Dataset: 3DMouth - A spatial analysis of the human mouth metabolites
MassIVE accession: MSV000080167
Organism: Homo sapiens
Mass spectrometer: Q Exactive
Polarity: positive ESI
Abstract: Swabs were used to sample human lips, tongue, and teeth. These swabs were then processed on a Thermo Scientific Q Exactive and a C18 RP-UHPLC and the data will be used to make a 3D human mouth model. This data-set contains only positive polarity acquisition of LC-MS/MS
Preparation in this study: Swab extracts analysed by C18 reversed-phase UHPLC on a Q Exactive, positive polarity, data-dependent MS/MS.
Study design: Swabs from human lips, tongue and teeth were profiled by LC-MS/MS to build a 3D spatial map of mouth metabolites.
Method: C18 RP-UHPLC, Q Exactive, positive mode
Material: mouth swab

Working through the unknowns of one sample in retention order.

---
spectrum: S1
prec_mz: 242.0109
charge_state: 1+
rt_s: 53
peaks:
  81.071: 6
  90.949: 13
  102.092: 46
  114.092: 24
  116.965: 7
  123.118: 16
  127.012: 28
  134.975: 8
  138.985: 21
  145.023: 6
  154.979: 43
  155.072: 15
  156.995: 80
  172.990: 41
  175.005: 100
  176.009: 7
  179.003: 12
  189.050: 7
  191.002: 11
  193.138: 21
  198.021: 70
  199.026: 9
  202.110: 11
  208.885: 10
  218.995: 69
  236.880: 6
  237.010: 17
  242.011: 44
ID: Reads as iron adduct ion (FeC8H12NO4+). Estimated probability 0.91.

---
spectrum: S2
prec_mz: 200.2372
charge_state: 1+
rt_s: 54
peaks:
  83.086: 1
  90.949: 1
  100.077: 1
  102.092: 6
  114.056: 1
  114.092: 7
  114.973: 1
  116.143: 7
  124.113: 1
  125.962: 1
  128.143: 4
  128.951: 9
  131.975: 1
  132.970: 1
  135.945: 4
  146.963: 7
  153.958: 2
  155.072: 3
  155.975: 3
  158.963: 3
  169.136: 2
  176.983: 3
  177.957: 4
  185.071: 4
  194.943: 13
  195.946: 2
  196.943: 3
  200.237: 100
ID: Ion formula probably C13H30N+. This scan alone may not settle the call.

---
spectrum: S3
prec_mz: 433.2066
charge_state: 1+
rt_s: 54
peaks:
  83.050: 7  # C5H7O+
  111.044: 14  # C6H7O2+
  127.075: 5  # C7H11O2+
  129.055: 5  # C6H9O3+
  155.070: 100
  156.073: 10
  173.081: 22  # C8H13O4+
  217.107: 15  # C10H17O5+
  389.180: 8  # C18H29O9+ loss of C2H4O
  433.206: 33  # precursor
ID: [M+H]+ of C20H32O10; best candidate, uncertain: 1,4,7,14,17,20-hexaoxacyclohexacosane-8,13,21,26-tetrone, O=C1CCCCC(=O)OCCOCCOC(=O)CCCCC(=O)OCCOCCO1. Likely class: Carboxylic acids and derivatives. Estimated probability 0.67.
Ranked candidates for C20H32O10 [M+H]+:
  1,4,7,14,17,20-hexaoxacyclohexacosane-8,13,21,26-tetrone, O=C1CCCCC(=O)OCCOCCOC(=O)CCCCC(=O)OCCOCCO1: 0.67
  something else: 0.33

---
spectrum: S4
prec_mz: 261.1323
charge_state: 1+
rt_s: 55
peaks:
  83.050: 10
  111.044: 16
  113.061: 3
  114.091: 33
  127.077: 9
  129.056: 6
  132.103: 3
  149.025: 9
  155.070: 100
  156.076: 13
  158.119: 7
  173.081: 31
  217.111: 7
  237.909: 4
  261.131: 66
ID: Reads as magnesium adduct ion (MgC12H19N3O2+). Estimated probability 0.65.

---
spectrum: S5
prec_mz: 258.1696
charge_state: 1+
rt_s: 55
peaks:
  81.071: 14  # C6H9+
  83.050: 3  # C5H7O+
  84.082: 4  # C5H10N+
  84.961: 4
  87.045: 27  # C4H7O2+
  89.061: 4  # C4H9O2+
  111.045: 14  # C6H7O2+
  114.092: 39  # C6H12NO+
  123.117: 43  # C9H15+
  129.055: 3  # C6H9O3+
  131.071: 3  # C6H11O3+
  132.066: 3  # C5H10NO3+
  140.070: 5  # C7H10NO2+
  140.144: 6  # C9H18N+
  155.070: 51
  173.083: 6
  197.893: 11
  213.888: 6
  214.060: 4
  215.092: 23
  215.903: 5
  224.073: 3
  234.955: 17
  241.883: 5
  253.885: 19
  258.169: 100  # precursor
ID: Ion formula probably C13H24NO4+. This scan alone may not settle the call. Estimated probability 0.69.
Ranked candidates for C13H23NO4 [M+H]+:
  4-oxo-4-(2,2,6,6-tetramethylpiperidin-4-yl)oxybutanoic acid, CC1(C)CC(OC(=O)CCC(=O)O)CC(C)(C)N1: 0.11
  something else: 0.89

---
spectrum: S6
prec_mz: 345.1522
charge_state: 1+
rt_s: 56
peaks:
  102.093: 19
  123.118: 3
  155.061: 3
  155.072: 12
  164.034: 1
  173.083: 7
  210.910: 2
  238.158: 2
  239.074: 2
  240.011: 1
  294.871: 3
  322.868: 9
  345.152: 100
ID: Ion formula probably C14H26NaO8+. This ion alone may not settle the call.

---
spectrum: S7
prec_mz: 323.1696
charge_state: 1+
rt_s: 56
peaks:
  88.076: 53
  101.061: 6  # C5H9O2+
  111.044: 28  # C6H7O2+
  129.056: 8  # C6H9O3+
  155.070: 49
  156.075: 3
  173.081: 60  # C8H13O4+
  174.087: 9
  192.077: 15
  199.100: 6
  217.107: 100  # C10H17O5+
  218.110: 10
  261.138: 7
  279.145: 39  # C12H23O7+ loss of C2H4O
ID: Ion formula probably C14H27O8+. Estimated probability 0.89.

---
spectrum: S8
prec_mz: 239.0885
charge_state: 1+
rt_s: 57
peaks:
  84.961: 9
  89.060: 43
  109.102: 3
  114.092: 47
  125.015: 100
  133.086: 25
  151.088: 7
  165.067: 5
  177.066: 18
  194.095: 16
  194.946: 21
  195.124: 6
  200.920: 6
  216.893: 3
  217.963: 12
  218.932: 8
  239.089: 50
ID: The ion is C10H16NaO5+. This ion alone may not settle the call. Some main peaks are unassigned, so the spectrum may be mixed.

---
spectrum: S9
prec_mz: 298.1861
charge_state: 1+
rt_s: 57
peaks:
  87.045: 25  # C4H7O2+
  89.061: 99  # C4H9O2+
  103.040: 18  # C4H7O3+
  103.076: 100  # C5H11O2+
  123.093: 15
  123.887: 14
  133.087: 57
  147.103: 22
  149.073: 25
  192.078: 15
  253.131: 25  # C10H21O7+ loss of C2H7N
ID: The ion is C12H28NO7+. This scan alone may not settle the call. Estimated probability 0.95.

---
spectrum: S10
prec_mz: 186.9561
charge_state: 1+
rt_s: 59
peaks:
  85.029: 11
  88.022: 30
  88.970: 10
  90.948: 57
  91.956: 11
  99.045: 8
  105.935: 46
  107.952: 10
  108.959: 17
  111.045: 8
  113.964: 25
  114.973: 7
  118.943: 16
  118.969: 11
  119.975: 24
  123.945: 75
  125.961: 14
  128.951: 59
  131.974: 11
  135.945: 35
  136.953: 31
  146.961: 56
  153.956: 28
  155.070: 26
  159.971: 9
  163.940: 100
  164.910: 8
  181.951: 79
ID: Likely inorganic or metal-containing ion. Estimated probability 0.80.

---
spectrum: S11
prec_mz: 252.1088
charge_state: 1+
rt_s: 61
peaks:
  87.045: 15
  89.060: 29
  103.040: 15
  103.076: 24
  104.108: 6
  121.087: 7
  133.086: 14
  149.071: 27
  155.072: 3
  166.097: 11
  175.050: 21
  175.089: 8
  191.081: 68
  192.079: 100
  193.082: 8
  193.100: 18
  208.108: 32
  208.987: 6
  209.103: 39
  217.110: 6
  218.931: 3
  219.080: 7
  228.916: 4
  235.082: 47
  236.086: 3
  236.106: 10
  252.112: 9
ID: C10H14N5O3+; most likely C10H13N5O3 as [M+H]+. No structure assigned.

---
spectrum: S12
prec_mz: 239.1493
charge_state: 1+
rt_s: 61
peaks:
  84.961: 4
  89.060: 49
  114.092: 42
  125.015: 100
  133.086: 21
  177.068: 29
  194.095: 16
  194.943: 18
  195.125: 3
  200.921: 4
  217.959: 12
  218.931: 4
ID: The ion is C10H23O6+. Some main peaks are unassigned, so the spectrum may be mixed.

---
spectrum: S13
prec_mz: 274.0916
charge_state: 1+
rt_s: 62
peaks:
  84.961: 3
  102.086: 3
  106.117: 3
  114.092: 3  # C6H12NO+
  125.109: 4  # C7H13N2+
  141.962: 3
  155.072: 5
  188.079: 46
  189.084: 4
  214.058: 55  # C9H9N3NaO2+ loss of CH4N2O
  215.064: 5
  217.105: 22
  219.060: 4
  226.896: 5
  231.085: 25  # C9H12N4NaO2+ loss of HNCO
  248.903: 3
  257.064: 42  # C10H10N4NaO3+ loss of NH3
  258.068: 4
  266.915: 3
  274.090: 100  # precursor
ID: C10H13N5NaO3+; most likely C10H13N5O3 as [M+Na]+. No structure assigned. This ion alone may not settle the call. Estimated probability 0.80.

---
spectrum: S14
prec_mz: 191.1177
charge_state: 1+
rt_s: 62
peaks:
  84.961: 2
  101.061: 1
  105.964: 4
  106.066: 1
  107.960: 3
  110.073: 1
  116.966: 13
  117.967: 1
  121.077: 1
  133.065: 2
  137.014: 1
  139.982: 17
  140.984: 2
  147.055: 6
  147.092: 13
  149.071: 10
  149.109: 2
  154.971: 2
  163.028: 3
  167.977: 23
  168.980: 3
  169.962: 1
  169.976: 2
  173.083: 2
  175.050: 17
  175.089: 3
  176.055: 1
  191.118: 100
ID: Ion formula probably C11H15N2O+. This scan alone may not settle the call.

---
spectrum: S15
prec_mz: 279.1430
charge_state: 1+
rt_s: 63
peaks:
  88.076: 100  # C4H10NO+
  89.060: 10
  107.071: 9  # C4H11O3+
  111.045: 5  # C6H7O2+
  128.071: 9  # C6H10NO2+
  149.023: 21  # C8H5O3+
  155.072: 7
  173.081: 11
  175.053: 6
  192.076: 21  # C9H10N3O2+ loss of C4H9NO
  193.100: 12
  200.921: 6
  218.931: 6
  219.076: 34  # C11H11N2O3+ loss of C2H8N2
  228.917: 5
  237.087: 14
  256.911: 6
  261.137: 5  # C13H17N4O2+ loss of H2O
  274.922: 5
  279.145: 10  # precursor
ID: C13H19N4O3+; most likely C13H18N4O3 as [M+H]+. No structure assigned. Estimated probability 0.89.

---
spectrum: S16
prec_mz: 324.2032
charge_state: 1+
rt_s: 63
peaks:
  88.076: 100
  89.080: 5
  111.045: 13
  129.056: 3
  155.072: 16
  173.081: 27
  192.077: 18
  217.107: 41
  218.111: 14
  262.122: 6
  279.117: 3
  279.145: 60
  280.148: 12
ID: Precursor loses C2H7N to 279.145. Small ions: 111.045 C6H7O2+, 88.076 C4H10NO+. Formula candidates: C14H30NO7+, score 0.13. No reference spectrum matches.

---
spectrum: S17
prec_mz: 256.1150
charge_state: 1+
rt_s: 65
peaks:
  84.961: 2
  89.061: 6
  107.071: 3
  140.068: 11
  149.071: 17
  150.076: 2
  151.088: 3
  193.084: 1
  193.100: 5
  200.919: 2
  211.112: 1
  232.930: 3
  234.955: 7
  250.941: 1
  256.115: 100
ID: The ion is C10H19NNaO5+. This scan alone may not settle the call.

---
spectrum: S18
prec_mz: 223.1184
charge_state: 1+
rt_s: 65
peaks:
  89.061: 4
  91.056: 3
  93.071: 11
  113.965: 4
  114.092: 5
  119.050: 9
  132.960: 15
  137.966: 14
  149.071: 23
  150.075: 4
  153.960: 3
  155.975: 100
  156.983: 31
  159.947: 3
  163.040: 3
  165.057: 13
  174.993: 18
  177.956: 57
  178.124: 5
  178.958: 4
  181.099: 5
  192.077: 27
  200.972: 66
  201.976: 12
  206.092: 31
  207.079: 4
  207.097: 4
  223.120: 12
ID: Ion formula probably C9H19O6+. This scan alone may not settle the call. Some main peaks are unassigned, so the spectrum may be mixed.

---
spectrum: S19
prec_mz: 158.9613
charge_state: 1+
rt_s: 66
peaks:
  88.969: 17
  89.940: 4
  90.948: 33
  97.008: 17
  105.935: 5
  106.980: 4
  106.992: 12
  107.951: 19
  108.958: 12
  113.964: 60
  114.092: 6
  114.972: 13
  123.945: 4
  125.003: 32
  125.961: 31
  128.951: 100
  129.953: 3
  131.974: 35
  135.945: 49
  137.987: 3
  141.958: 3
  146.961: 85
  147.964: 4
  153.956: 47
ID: Likely inorganic or metal-containing ion. Estimated probability 0.80.
